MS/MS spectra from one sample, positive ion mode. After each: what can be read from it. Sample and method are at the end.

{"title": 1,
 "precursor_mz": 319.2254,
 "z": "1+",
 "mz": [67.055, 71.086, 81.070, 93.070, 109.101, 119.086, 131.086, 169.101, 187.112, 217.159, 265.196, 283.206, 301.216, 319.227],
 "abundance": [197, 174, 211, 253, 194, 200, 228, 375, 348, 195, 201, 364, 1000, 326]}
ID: Composition C20H31O3+; not identified further. A better scan would help confirm this. Confidence 0.98. It comes off at 5.2 min.
Assigned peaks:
  67.055 C5H7+
  71.086 C5H11+
  81.070 C6H9+
  93.070 C7H9+
  109.101 C8H13+
  119.086 C9H11+
  131.086 C10H11+
  169.101 C13H13+
  187.112 C13H15O+
  217.159 C15H21O+
  265.196 C20H25+ (3 H2O lost)
  283.206 C20H27O+ (2 H2O lost)
  301.216 C20H29O2+ (H2O lost)
  319.227 precursor

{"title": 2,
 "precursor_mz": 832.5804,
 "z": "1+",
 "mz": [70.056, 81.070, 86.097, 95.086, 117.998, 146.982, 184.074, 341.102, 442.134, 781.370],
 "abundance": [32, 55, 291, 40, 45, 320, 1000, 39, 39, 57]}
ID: Tentative composition C46H84NNaO8P+. Class: Glycerophospholipids. Confidence 0.81. It comes off at 8.5 min.
Assigned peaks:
  81.070 C6H9+
  86.097 C5H12N+
  95.086 C7H11+
  146.982 C2H5NaO4P+

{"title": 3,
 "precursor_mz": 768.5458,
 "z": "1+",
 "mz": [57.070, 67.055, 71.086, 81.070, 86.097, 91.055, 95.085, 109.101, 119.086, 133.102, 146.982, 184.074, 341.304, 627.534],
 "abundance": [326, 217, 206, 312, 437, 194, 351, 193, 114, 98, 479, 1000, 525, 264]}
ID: Small ions: 133.102 C10H13+, 119.086 C9H11+, 109.101 C8H13+, 95.085 C7H11+, 91.055 C7H7+, 86.097 C5H12N+, 81.070 C6H9+, 71.086 C5H11+, 67.055 C5H7+, 57.070 C4H9+. Formula: undetermined. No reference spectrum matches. It comes off at 8.3 min.

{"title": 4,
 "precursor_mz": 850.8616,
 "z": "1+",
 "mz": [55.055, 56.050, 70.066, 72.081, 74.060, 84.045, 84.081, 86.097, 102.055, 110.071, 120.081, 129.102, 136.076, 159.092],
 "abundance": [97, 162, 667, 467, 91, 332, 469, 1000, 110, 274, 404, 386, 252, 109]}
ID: Small ions: 159.092 C10H11N2+, 136.076 C8H10NO+, 129.102 C6H13N2O+, 120.081 C8H10N+, 110.071 C5H8N3+, 102.055 C4H8NO2+, 86.097 C5H12N+, 84.081 C5H10N+, 84.045 C4H6NO+, 74.060 C3H8NO+, 72.081 C4H10N+, 70.066 C4H8N+, 56.050 C3H6N+, 55.055 C4H7+. Formula: undetermined. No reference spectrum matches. It comes off at 5.1 min.

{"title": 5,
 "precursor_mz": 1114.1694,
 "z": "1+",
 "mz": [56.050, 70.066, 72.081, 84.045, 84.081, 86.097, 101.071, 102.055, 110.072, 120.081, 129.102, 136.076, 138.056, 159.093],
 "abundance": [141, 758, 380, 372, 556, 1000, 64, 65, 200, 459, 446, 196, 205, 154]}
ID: Small ions: 159.093 C10H11N2+, 138.056 C7H8NO2+, 136.076 C8H10NO+, 129.102 C6H13N2O+, 120.081 C8H10N+, 102.055 C4H8NO2+, 101.071 C4H9N2O+, 86.097 C5H12N+, 84.081 C5H10N+, 84.045 C4H6NO+, 72.081 C4H10N+, 70.066 C4H8N+, 56.050 C3H6N+. Formula: undetermined. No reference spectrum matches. It comes off at 5.2 min.

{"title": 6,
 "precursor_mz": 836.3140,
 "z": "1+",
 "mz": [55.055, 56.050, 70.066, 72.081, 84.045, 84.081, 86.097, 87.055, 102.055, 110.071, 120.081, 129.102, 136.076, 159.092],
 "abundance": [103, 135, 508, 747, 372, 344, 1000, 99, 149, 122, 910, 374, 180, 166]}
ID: Small ions: 159.092 C10H11N2+, 136.076 C8H10NO+, 129.102 C6H13N2O+, 120.081 C8H10N+, 110.071 C5H8N3+, 102.055 C4H8NO2+, 87.055 C3H7N2O+, 86.097 C5H12N+, 84.081 C5H10N+, 84.045 C4H6NO+, 72.081 C4H10N+, 70.066 C4H8N+, 56.050 C3H6N+, 55.055 C4H7+. Formula: undetermined. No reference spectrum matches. It comes off at 5.6 min.

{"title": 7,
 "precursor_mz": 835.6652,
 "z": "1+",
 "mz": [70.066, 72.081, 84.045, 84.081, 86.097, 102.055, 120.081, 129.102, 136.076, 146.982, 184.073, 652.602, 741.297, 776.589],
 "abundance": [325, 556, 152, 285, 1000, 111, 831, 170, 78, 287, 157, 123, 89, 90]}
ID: Ion C47H93N2NaO6P+, likely [M+Na]+ of C47H93N2O6P; structure open. Class: Sphingolipids. A better scan would help confirm this. Confidence 0.88. It comes off at 6.7 min.
Assigned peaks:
  70.066 C4H8N+
  72.081 C4H10N+
  84.045 C4H6NO+
  84.081 C5H10N+
  86.097 C5H12N+
  102.055 C4H8NO2+
  120.081 C8H10N+
  129.102 C6H13N2O+
  136.076 C8H10NO+
  146.982 C2H5NaO4P+

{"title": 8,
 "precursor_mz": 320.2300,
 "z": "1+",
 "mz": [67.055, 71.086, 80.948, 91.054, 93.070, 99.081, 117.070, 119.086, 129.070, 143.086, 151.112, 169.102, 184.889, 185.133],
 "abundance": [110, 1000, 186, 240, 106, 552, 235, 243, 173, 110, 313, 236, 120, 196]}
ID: Tentative composition C20H31O3+. What was isolated is the M+1 isotope of that ion. Confidence 0.54. It comes off at 6.6 min.

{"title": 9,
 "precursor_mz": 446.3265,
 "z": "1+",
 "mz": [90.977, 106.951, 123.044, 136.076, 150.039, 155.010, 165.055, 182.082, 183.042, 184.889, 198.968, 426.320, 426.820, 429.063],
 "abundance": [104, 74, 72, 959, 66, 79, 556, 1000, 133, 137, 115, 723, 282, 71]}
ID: Composition C27H44NO4+; not identified further. Class: Carboxylic acids and derivatives. A better scan would help confirm this. Confidence 0.98. It comes off at 7.6 min.
Assigned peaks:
  123.044 C7H7O2+
  136.076 C8H10NO+
  165.055 C9H9O3+
  182.082 C9H12NO3+

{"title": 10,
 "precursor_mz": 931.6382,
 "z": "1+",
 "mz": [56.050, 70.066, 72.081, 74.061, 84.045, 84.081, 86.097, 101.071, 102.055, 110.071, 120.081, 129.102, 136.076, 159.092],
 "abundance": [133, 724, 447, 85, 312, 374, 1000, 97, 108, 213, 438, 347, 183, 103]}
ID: Small ions: 159.092 C10H11N2+, 136.076 C8H10NO+, 129.102 C6H13N2O+, 120.081 C8H10N+, 110.071 C5H8N3+, 102.055 C4H8NO2+, 101.071 C4H9N2O+, 86.097 C5H12N+, 84.081 C5H10N+, 84.045 C4H6NO+, 74.061 C3H8NO+, 72.081 C4H10N+, 70.066 C4H8N+, 56.050 C3H6N+. Formula: undetermined. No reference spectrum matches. It comes off at 5.2 min.
